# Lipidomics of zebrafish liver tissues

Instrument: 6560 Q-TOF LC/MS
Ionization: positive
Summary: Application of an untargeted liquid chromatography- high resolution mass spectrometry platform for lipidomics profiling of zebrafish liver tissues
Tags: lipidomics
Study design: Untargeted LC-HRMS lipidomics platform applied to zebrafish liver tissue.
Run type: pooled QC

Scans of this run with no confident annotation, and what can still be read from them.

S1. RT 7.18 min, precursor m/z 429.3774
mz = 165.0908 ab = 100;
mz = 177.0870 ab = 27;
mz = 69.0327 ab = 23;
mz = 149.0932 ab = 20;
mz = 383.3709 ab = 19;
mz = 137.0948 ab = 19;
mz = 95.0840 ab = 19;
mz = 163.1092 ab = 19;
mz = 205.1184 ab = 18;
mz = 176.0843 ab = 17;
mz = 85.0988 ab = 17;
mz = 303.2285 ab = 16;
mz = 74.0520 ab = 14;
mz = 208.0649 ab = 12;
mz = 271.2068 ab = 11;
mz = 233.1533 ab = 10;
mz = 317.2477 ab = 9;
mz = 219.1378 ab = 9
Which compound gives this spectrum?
Best ion formula, uncertain: C29H49O2+. A better scan would help confirm this.

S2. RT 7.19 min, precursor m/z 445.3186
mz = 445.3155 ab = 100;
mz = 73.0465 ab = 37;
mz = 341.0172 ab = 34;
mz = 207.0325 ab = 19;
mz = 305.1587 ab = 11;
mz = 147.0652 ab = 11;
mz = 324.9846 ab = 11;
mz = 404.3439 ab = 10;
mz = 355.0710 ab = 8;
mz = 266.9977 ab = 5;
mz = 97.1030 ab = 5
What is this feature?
Likely siloxane background ion. Confidence 0.95.

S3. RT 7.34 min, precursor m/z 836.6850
mz = 563.4665 ab = 100 label = C35H63O5+;
mz = 571.4696 ab = 82 label = C37H63O4+;
mz = 778.6057 ab = 74 label = C50H82O6+•;
mz = 591.4965 ab = 73 label = C37H67O5+;
mz = 523.4724 ab = 63 label = C33H63O4+;
mz = 95.0844 ab = 63 label = C7H11+;
mz = 565.4796 ab = 58 label = C35H65O5+;
mz = 549.4838 ab = 47 label = C35H65O4+;
mz = 539.4136 ab = 45;
mz = 545.4592 ab = 39;
mz = 564.4733 ab = 34;
mz = 563.3818 ab = 33;
mz = 569.4529 ab = 32 label = C37H61O4+;
mz = 105.0684 ab = 32;
mz = 577.5128 ab = 31;
mz = 279.2328 ab = 30 label = C18H31O2+;
mz = 147.1145 ab = 28;
mz = 259.2055 ab = 27 label = C18H27O+
Annotation?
Best ion formula, uncertain: C53H90NO6+. Confidence 0.60.

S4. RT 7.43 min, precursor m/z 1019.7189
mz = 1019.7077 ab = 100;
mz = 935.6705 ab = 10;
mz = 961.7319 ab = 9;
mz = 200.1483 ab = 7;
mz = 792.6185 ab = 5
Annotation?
Best ion formula, uncertain: C67H96NaO6+. This ion alone may not settle the call.

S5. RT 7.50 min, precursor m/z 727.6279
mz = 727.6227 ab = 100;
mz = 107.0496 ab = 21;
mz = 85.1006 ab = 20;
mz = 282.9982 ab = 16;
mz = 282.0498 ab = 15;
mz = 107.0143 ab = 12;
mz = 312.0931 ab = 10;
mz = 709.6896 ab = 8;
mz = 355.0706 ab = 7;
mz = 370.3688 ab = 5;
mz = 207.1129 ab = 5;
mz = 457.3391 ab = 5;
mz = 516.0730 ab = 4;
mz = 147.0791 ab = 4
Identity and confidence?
Best ion formula, uncertain: C45H84NaO5+. This ion alone may not settle the call.

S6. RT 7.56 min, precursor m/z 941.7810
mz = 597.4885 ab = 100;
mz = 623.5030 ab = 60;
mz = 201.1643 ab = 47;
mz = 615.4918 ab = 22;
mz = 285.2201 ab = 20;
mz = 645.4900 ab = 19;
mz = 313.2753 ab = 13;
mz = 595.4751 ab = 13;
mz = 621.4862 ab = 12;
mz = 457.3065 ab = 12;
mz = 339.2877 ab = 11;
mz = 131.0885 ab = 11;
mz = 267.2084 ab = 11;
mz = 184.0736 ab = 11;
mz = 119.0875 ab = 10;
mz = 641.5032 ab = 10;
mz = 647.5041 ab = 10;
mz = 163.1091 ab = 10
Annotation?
No confident match or formula.

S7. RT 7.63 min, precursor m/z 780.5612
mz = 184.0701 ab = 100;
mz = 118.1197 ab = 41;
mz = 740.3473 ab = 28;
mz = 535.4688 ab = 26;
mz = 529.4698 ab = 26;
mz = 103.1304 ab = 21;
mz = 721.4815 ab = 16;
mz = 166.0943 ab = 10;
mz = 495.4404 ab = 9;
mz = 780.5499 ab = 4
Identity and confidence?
Best ion formula, uncertain: C44H79NO8P+.

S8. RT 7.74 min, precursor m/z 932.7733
mz = 587.5026 ab = 100 label = C38H67O4+;
mz = 270.3149 ab = 80 label = C18H40N+;
mz = 589.5112 ab = 33;
mz = 162.1323 ab = 29;
mz = 632.5683 ab = 29;
mz = 213.1595 ab = 26;
mz = 463.3578 ab = 20 label = C32H47O2+;
mz = 915.7709 ab = 19 label = C60H101NO5+•;
mz = 293.2252 ab = 18 label = C22H29+;
mz = 557.4641 ab = 18;
mz = 309.2816 ab = 18;
mz = 914.8346 ab = 18;
mz = 313.2726 ab = 17 label = C19H37O3+;
mz = 201.1690 ab = 17;
mz = 513.4667 ab = 11 label = C35H61O2+;
mz = 588.5147 ab = 11 label = C41H66NO+;
mz = 635.5175 ab = 10;
mz = 647.5161 ab = 8
What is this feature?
Best ion formula, uncertain: C60H102NO6+. Confidence 0.79.

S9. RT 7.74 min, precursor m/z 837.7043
mz = 428.3137 ab = 100;
mz = 573.4829 ab = 43 label = C35H66NaO4+
Annotation?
Best ion formula, uncertain: C52H94NaO6+.

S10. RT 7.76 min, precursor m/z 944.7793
mz = 944.7668 ab = 100 label = C61H102NO6+ (precursor);
mz = 90.0911 ab = 37;
mz = 600.5018 ab = 27 label = C38H66NO4+;
mz = 589.4790 ab = 27 label = C37H65O5+;
mz = 623.5013 ab = 13 label = C41H67O4+;
mz = 109.0997 ab = 11;
mz = 926.9229 ab = 9;
mz = 651.5311 ab = 7 label = C43H71O4+;
mz = 616.5154 ab = 6;
mz = 493.2467 ab = 4
What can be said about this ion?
Best ion formula, uncertain: C61H102NO6+. Confidence 0.87.

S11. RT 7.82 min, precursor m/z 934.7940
mz = 934.7832 ab = 100 label = C60H104NO6+ (precursor);
mz = 583.4612 ab = 19 label = C37H61NO4+•;
mz = 223.1498 ab = 18;
mz = 97.1003 ab = 16 label = C7H13+;
mz = 589.5179 ab = 13 label = C38H69O4+;
mz = 69.0696 ab = 13 label = C5H9+;
mz = 149.1358 ab = 11;
mz = 385.2747 ab = 8 label = C25H37O3+;
mz = 339.2890 ab = 8 label = C21H39O3+;
mz = 267.2322 ab = 8 label = C17H31O2+;
mz = 590.5250 ab = 7;
mz = 171.1156 ab = 7 label = C13H15+;
mz = 917.7386 ab = 5;
mz = 670.9563 ab = 5
What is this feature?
Best ion formula, uncertain: C60H104NO6+. Confidence 0.90.

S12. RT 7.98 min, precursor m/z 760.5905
mz = 760.5842 ab = 100 label = C42H83NO8P+ (precursor);
mz = 184.0750 ab = 21 label = C12H10NO+;
mz = 105.0679 ab = 11;
mz = 489.3325 ab = 5 label = C26H50O6P+;
mz = 505.0497 ab = 4
Annotation?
C42H83NO8P+; most likely C42H82NO8P as [M+H]+. No structure assigned. Confidence 0.90.

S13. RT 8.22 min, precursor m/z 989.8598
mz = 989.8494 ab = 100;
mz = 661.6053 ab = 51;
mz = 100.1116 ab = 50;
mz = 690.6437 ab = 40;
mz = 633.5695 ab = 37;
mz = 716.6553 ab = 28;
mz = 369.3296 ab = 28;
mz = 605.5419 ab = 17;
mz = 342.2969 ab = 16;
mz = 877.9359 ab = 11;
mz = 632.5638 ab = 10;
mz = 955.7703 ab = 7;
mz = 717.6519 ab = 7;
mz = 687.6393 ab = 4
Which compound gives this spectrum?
Best ion formula, uncertain: C65H113O6+.

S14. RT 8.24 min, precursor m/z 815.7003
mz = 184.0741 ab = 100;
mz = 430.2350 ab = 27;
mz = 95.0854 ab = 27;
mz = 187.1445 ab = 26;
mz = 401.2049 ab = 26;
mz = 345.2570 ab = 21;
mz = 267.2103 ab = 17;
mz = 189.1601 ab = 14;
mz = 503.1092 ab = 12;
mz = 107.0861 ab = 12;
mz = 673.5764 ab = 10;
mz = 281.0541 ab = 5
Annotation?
By mass alone: 107.0861 C8H11+, 95.0854 C7H11+.

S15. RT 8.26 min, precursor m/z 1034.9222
mz = 1034.9099 ab = 100 label = C67H120NO6+ (precursor);
mz = 689.6424 ab = 33 label = C45H85O4+;
mz = 253.1924 ab = 28;
mz = 121.0500 ab = 19 label = C4H9O4+;
mz = 109.1000 ab = 18 label = C8H13+;
mz = 119.0842 ab = 14;
mz = 173.0961 ab = 8 label = C12H13O+;
mz = 958.2640 ab = 8;
mz = 501.2612 ab = 7;
mz = 1017.8853 ab = 6 label = C67H117O6+;
mz = 1017.5149 ab = 6
Best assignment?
Best ion formula, uncertain: C67H120NO6+.

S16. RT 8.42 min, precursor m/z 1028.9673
mz = 1028.9576 ab = 100 label = C66H126NO6+ (precursor);
mz = 601.5176 ab = 37 label = C39H69O4+;
mz = 605.5446 ab = 20;
mz = 673.6136 ab = 18 label = C44H81O4+;
mz = 701.6353 ab = 17 label = C45H83NO4+•;
mz = 263.2342 ab = 10;
mz = 659.7715 ab = 6;
mz = 659.5995 ab = 5 label = C43H79O4+;
mz = 674.6229 ab = 4 label = C44H82O4+•
Identity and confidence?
Best ion formula, uncertain: C66H126NO6+. Likely class: Glycerolipids. Confidence 0.82.

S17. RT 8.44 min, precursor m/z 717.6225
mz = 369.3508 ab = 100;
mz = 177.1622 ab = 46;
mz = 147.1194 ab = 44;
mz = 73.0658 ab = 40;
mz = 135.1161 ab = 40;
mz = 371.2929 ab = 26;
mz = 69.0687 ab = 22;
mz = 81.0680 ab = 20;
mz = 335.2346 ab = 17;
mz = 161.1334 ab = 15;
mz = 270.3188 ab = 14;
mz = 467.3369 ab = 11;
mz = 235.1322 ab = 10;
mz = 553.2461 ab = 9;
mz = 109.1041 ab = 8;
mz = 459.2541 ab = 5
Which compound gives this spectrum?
By mass alone: 161.1334 C12H17+, 135.1161 C10H15+, 73.0658 C4H9O+.

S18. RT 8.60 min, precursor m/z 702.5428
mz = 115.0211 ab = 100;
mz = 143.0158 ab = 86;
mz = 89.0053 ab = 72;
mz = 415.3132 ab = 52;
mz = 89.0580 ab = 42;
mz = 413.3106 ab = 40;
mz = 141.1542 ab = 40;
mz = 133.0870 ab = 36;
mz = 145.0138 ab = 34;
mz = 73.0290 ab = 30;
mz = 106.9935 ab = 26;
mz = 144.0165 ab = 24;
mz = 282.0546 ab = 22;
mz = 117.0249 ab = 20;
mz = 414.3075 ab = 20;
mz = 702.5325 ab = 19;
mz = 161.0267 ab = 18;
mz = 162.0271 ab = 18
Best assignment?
Best ion formula, uncertain: C35H76NO12+. The call may need more than this one scan. Much of the strong signal is not assigned to this ion.

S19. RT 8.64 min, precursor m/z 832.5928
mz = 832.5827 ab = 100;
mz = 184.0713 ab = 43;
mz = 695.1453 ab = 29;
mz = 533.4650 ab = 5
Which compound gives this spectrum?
Best ion formula, uncertain: C48H83NO8P+. A better scan would help confirm this.

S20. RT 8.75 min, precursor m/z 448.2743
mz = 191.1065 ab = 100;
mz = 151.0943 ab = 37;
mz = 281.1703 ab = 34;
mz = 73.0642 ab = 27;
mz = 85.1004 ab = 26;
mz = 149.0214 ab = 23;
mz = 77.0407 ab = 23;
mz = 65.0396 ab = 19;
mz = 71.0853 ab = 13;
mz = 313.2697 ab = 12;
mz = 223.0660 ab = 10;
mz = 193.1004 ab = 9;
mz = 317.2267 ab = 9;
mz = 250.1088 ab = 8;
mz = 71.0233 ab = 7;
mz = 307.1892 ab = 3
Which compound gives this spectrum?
By mass alone: 85.1004 C6H13+, 71.0853 C5H11+, 71.0233 C2H3N2O+, 65.0396 C5H5+.

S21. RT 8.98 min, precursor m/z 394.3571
mz = 195.1212 ab = 100 label = C8H19O5+;
mz = 89.0595 ab = 36;
mz = 147.1183 ab = 25;
mz = 292.1726 ab = 24;
mz = 107.0703 ab = 13 label = C4H11O3+;
mz = 209.1177 ab = 6
What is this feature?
Best ion formula, uncertain: C21H48NO5+. Confidence 0.57.
Candidates for C21H44O5 [M+NH4]+, with the chance of each: 2-[2-[2-(2-tridecoxyethoxy)ethoxy]ethoxy]ethanol, CCCCCCCCCCCCCOCCOCCOCCOCCO, p=0.42; not listed, p=0.58

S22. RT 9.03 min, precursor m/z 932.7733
mz = 270.3150 ab = 100 label = C18H40N+;
mz = 634.5798 ab = 15 label = C40H76NO4+;
mz = 605.5516 ab = 14 label = C39H73O4+;
mz = 633.5809 ab = 14 label = C41H77O4+;
mz = 577.5114 ab = 13;
mz = 259.1737 ab = 13;
mz = 139.1096 ab = 10;
mz = 561.5555 ab = 9;
mz = 587.5089 ab = 9;
mz = 659.5942 ab = 8 label = C43H79O4+;
mz = 263.2336 ab = 7;
mz = 932.7742 ab = 6 label = C60H102NO6+ (precursor);
mz = 602.4323 ab = 6;
mz = 631.5743 ab = 4;
mz = 542.4492 ab = 3
What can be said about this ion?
Best ion formula, uncertain: C60H102NO6+. Confidence 0.53.

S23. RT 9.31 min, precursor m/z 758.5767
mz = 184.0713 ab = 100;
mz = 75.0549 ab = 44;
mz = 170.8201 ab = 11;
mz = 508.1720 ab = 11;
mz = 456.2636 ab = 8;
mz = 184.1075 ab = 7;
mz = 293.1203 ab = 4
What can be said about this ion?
Best ion formula, uncertain: C42H81NO8P+. A better scan would help confirm this.

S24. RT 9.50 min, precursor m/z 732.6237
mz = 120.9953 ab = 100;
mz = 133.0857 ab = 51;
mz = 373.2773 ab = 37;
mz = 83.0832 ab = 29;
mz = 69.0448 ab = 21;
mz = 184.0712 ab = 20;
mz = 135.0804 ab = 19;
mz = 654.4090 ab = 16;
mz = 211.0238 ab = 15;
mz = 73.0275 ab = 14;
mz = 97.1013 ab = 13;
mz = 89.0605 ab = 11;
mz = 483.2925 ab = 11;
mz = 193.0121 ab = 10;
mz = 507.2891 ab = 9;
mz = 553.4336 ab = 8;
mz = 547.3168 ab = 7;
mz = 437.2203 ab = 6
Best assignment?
By mass alone: 97.1013 C7H13+, 89.0605 C4H9O2+, 73.0275 C3H5O2+, 69.0448 C3H5N2+.

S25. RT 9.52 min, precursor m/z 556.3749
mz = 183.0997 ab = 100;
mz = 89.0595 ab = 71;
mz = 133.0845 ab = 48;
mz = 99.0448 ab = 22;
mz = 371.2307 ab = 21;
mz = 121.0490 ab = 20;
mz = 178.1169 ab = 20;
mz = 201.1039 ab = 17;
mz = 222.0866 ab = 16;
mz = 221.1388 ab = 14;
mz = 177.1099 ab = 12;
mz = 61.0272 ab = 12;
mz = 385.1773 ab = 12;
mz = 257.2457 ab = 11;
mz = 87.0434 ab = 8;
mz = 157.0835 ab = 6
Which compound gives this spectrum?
By mass alone: 99.0448 C5H7O2+, 89.0595 C4H9O2+, 87.0434 C4H7O2+. Often a marker: 89.0595 (polyethylene glycol unit); isomers are possible.
